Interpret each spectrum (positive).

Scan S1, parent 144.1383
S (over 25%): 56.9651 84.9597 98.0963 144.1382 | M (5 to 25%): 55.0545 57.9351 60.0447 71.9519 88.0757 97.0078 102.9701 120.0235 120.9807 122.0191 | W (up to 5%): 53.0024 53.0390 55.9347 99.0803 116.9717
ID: Best ion formula, uncertain: C8H18NO+. The call may need more than this one scan. Much of the strong signal is not assigned to this ion. Eluted at 1.9 min.

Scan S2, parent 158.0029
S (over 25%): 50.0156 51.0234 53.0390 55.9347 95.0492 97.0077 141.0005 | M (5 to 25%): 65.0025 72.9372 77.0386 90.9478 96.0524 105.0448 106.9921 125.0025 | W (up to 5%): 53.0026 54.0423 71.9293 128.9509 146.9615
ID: Unknown. Eluted at 2.0 min.

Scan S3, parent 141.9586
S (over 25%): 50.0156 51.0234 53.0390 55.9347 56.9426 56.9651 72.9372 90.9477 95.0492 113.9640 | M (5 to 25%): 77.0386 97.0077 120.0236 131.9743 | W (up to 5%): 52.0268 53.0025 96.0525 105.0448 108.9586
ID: Reads as iron adduct ion (FeC3H4NO2+). Estimated probability 0.97. Eluted at 2.0 min.

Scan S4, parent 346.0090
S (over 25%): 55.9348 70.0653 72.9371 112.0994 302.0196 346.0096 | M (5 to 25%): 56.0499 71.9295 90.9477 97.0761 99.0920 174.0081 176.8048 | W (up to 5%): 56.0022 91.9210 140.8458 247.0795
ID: Reads as iron adduct ion (FeC10H14N2O8+). Estimated probability 0.52. Eluted at 1.8 min.

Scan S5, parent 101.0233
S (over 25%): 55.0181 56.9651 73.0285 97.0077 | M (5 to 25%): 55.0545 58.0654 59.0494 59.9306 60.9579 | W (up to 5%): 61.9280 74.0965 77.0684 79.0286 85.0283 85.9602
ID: Composition C4H5O3+; not identified further. Much of the strong signal is not assigned to this ion. Eluted at 1.9 min.

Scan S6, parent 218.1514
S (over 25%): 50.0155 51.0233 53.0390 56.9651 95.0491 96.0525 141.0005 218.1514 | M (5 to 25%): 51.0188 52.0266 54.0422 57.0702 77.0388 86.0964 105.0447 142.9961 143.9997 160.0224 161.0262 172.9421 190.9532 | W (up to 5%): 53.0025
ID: Ion C12H21NNaO+, likely [M+Na]+ of C12H21NO; structure open. Another ion of the same compound would help confirm this. Estimated probability 0.75. Eluted at 1.8 min.
Assigned peaks: 218.1514: C12H21NNaO+ precursor; 95.0491: C6H7O+; 86.0964: C5H12N+; 77.0388: C6H5+; 57.0702: C4H9+; 53.0390: C4H5+; 53.0025: C3HO+; 51.0233: C4H3+; 50.0155: C4H2+•

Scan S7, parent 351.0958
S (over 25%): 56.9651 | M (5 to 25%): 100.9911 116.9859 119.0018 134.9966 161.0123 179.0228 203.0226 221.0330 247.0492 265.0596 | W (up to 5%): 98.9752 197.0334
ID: Reads as calcium adduct ion (CaC12H23O9+). Estimated probability 0.61. Eluted at 1.9 min.

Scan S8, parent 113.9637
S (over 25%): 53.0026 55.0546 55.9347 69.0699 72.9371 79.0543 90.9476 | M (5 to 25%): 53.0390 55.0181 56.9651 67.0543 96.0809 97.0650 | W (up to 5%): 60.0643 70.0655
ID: Reads as iron adduct ion (FeC2H4NO+). Estimated probability 0.93. Eluted at 1.9 min.

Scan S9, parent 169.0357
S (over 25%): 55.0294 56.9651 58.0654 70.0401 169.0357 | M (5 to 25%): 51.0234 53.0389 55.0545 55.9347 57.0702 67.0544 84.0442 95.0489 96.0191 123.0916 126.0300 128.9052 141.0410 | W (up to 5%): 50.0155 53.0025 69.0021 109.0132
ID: Composition C5H5N4O3+; not identified further. A better scan would help confirm this. Eluted at 1.8 min.

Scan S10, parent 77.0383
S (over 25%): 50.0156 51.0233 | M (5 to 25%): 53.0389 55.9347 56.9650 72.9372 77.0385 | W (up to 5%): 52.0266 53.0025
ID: Tentatively Phenol, Oc1ccccc1 (C6H6O, [M+H-H2O]+). Estimated probability 0.68. Eluted at 1.8 min.
Assigned peaks: 77.0385: C6H5+ precursor; 51.0233: C4H3+; 50.0156: C4H2+•
Structure candidates for C6H6O [M+H-H2O]+, most likely first: 0.68 Phenol, Oc1ccccc1; 0.32 something else

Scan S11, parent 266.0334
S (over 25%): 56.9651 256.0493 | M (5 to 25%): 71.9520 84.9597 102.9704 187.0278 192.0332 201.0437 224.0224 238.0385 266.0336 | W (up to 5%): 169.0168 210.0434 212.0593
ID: Reads as calcium adduct ion (CaC10H12NO5+). Estimated probability 0.93. Eluted at 1.9 min.

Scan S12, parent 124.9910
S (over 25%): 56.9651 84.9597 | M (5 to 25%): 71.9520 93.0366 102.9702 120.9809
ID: Likely inorganic or metal-containing ion. Estimated probability 0.80. Eluted at 1.9 min.

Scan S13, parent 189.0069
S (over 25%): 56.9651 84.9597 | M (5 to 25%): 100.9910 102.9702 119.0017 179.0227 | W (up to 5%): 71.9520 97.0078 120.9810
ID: Reads as calcium adduct ion (CaC5H9O5+). Estimated probability 0.97. Eluted at 1.9 min.

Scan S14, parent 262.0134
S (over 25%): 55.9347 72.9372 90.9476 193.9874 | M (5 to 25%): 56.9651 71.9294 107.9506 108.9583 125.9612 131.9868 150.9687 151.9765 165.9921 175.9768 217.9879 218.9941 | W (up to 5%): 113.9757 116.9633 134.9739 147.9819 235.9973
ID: Likely inorganic or metal-containing ion. Estimated probability 0.80. Eluted at 1.9 min.

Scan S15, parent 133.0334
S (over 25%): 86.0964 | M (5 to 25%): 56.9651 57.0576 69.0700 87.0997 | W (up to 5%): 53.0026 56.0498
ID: Low-mass fragments fit 69.0700 C5H9+. Eluted at 1.9 min.

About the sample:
Species: Homo sapiens
MS platform: Q Exactive
Study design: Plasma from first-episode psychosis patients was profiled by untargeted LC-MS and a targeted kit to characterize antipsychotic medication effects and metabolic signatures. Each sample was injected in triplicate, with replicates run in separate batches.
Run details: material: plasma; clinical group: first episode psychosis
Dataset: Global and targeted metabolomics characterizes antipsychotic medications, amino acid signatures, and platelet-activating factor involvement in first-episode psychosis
